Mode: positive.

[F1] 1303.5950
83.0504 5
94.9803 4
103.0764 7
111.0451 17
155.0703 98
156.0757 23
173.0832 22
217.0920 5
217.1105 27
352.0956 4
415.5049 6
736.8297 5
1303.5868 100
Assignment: Low-mass fragments fit 111.0451 C6H7O2+, 103.0764 C5H11O2+. Elutes at 392 s.

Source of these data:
Species: Homo sapiens
Instrument: Q Exactive
Preparation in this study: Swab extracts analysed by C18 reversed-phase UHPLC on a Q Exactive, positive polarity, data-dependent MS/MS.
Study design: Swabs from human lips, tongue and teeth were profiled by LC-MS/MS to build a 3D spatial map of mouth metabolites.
Method: C18 RP-UHPLC, Q Exactive, positive mode
Material: mouth swab
Dataset: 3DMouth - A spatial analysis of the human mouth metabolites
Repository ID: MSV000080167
